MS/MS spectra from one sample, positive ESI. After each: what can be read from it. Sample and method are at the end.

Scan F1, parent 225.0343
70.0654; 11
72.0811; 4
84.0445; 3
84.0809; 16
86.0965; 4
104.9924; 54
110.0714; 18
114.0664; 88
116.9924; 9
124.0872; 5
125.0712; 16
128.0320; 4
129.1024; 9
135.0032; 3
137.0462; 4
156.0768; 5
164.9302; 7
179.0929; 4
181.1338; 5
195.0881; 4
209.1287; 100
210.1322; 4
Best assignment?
Not annotated. Eluted at 15 s.

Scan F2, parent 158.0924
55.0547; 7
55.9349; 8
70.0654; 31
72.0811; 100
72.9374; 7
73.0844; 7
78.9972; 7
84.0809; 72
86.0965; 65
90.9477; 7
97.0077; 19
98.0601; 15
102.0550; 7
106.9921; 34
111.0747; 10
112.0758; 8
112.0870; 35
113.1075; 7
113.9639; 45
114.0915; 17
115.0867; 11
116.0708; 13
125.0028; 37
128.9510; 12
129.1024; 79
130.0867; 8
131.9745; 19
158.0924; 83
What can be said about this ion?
Ion C6H12N3O2+, likely [M+H]+ of C6H11N3O2; structure open. Eluted at 20 s.
Fragment ions: 55.0547: C4H7+ | 70.0654: C4H8N+ (loss of C2H4N2O2) | 72.0811: C4H10N+ (loss of C2H2N2O2) | 84.0809: C5H10N+ (loss of CH2N2O2) | 86.0965: C5H12N+ (loss of CN2O2) | 98.0601: C5H8NO+ (loss of CH4N2O) | 102.0550: C4H8NO2+ (loss of C2H4N2) | 112.0870: C5H10N3+ (loss of CH2O2) | 115.0867: C5H11N2O+ (loss of HNCO) | 116.0708: C5H10NO2+ (loss of CH2N2) | 158.0924: precursor

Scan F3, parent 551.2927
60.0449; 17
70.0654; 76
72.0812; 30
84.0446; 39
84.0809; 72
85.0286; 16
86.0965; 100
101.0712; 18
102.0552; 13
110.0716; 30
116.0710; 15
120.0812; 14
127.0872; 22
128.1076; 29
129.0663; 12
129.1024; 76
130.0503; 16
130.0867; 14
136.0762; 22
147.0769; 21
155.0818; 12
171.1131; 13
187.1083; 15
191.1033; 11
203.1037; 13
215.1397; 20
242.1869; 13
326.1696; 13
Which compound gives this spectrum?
Fragments with one fitting formula: 171.1131 C8H15N2O2+, 155.0818 C7H11N2O2+, 147.0769 C5H11N2O3+, 136.0762 C8H10NO+, 130.0867 C6H12NO2+, 130.0503 C5H8NO3+, 129.1024 C6H13N2O+, 129.0663 C5H9N2O2+, 128.1076 C7H14NO+, 127.0872 C6H11N2O+, 120.0812 C8H10N+, 116.0710 C5H10NO2+, 110.0716 C5H8N3+, 102.0552 C4H8NO2+, 101.0712 C4H9N2O+, 86.0965 C5H12N+, 85.0286 C4H5O2+, 84.0809 C5H10N+, 84.0446 C4H6NO+, 72.0812 C4H10N+, 70.0654 C4H8N+, 60.0449 C2H6NO+. Tentative formulas, best first: C23H43N4O11+, score 0.09. Eluted at 34 s.

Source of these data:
Organism: Prevotella stercorea
Instrument: Q Exactive
Preparation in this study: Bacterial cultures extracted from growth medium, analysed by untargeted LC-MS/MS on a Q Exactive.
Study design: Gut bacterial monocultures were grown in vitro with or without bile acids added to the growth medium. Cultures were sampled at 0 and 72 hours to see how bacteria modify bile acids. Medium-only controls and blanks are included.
Sample metadata: material: bacterial culture; strain: G000235885 | Leyella stercorea DSM 18206; treatment: no bile acids (control); time: 0 h
Title: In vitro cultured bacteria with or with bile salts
Tags: Bile acids, Mono-culture
Accession: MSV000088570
